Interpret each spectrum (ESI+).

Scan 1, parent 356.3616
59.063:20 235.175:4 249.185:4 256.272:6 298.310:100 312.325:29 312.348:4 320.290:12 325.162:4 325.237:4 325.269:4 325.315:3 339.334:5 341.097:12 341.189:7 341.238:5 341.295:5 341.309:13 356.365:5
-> Ranked ion formulas (unconfirmed): C21H46N3O+ (score 0.19, explains 29%). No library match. It comes off at 3.7 min.

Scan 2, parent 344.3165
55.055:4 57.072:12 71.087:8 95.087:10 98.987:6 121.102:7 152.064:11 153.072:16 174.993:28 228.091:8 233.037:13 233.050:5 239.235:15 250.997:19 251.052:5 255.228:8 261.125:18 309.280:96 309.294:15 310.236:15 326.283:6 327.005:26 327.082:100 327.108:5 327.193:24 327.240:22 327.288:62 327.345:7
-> Neutral losses: H2O + NH3 to 309.280. Main product ions: 327.288 C20H39O3+, 309.280 C20H37O2+, 55.055 C4H7+. Tentative composition C20H42NO3+. Some main peaks are unassigned, so the spectrum may be mixed. It comes off at 3.7 min.

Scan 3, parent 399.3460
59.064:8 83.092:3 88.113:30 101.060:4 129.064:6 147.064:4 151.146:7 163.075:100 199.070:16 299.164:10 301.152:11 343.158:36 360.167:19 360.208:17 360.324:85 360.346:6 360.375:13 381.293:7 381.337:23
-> Neutral losses: H2O to 381.337. Fragment formulas: 381.337 C24H45O3+, 147.064 C6H11O4+, 101.060 C5H9O2+. Tentative composition C24H47O4+. It comes off at 3.9 min.

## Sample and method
Organism or sample type: Mus musculus
Sample: time: 1 year old; genotype: Abca1/Abcg1 double knockout, cone specific; material: retinal tissue
Data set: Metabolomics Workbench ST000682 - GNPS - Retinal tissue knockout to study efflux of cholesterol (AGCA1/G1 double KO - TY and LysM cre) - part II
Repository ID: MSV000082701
